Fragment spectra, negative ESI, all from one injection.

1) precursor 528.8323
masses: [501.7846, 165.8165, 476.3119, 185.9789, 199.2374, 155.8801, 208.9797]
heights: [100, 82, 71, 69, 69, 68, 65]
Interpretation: Likely inorganic or metal-containing ion. (p = 0.65). Eluted at 236 s. Collision energy 30.

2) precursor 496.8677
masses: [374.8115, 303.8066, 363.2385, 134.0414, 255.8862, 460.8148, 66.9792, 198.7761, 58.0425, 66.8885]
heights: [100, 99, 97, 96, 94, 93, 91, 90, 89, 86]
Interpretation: Likely inorganic or metal-containing ion. (p = 0.65). Eluted at 236 s. Collision energy 30.

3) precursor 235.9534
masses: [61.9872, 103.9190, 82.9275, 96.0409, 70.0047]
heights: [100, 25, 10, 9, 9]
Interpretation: Likely inorganic or metal-containing ion. (p = 0.65). Eluted at 237 s. Collision energy 30.

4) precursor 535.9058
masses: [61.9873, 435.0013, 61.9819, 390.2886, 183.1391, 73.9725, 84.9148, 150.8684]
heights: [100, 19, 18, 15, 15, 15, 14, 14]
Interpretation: Likely inorganic or metal-containing ion. (p = 0.65). Eluted at 238 s. Collision energy 30.

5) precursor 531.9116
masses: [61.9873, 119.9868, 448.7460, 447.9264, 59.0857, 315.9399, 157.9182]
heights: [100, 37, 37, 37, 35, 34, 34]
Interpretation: Likely inorganic or metal-containing ion. (p = 0.65). Eluted at 238 s. Collision energy 30.

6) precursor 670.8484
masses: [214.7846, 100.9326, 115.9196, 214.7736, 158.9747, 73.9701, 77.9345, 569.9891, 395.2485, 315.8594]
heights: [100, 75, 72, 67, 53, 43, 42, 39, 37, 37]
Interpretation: Likely inorganic or metal-containing ion. (p = 0.65). Eluted at 239 s. Collision energy 30.

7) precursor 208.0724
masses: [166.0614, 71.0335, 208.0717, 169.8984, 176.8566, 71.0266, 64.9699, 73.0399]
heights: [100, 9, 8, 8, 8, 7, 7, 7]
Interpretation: Tentative formulas, best first: C9H10N3O3-, score 0.19. Neutral losses: C2H2O to 166.0614. Eluted at 239 s. Collision energy 30.

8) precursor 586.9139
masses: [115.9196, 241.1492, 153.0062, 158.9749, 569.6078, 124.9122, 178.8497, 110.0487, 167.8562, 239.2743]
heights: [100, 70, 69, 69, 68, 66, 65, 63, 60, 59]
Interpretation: Likely inorganic or metal-containing ion. (p = 0.65). Eluted at 241 s. Collision energy 30.

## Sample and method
Instrument: Thermo Q Exactive HF-X Orbitrap
Run details: method: reversed phase C30, polarity switching; run type: pooled QC; material: Blood (plasma); sec fraction: QC Pool; chromatography: Reversed phase; Thermo Accucore C30 (150 x 2.1 mm, 2.6 µm); sample source: Plasma VLDL Fraction
Title: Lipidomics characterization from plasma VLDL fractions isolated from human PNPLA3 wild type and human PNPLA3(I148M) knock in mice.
